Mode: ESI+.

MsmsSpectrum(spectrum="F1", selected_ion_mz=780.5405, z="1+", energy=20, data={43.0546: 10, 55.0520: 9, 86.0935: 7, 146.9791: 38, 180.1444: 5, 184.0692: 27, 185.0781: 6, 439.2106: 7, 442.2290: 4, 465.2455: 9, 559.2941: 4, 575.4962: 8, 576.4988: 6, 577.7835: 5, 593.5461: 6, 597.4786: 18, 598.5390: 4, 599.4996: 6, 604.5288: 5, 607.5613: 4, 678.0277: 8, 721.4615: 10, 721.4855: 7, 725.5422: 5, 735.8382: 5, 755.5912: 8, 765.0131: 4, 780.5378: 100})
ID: Tentative composition C42H80NNaO8P+. Another ion of the same compound would help confirm this. Elutes at 715 s.

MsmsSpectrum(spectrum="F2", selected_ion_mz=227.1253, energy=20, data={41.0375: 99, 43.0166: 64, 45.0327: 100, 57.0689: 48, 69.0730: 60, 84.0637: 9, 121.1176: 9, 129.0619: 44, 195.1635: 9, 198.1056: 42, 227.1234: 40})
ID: Tentative formulas, best first: C12H19O4+ (54% of fragment height). Low-mass fragments fit 57.0689 C4H9+, 45.0327 C2H5O+, 43.0166 C2H3O+, 41.0375 C3H5+. Elutes at 714 s.

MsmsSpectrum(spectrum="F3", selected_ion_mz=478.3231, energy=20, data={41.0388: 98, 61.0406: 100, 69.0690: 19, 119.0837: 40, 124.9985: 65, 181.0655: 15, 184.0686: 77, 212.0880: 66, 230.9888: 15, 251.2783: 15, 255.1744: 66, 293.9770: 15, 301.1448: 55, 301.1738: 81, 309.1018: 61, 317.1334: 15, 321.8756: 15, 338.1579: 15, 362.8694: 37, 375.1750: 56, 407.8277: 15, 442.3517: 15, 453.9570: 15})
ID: Low-mass fragments fit 69.0690 C5H9+, 41.0388 C3H5+. The spectrum may be mixed. Elutes at 714 s.

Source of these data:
Source: Homo sapiens
Mass spectrometer: Bruker TIMS tof MS
Run details: material: urine; extract: FASP filtrate; sample source: Urine; factor: Metabolite peak Area; chromatography: Reversed phase; Bruker Intensity Solo 1.8 C18-2 (2.1 × 100 mm 1.8 μm 90 Å)
Data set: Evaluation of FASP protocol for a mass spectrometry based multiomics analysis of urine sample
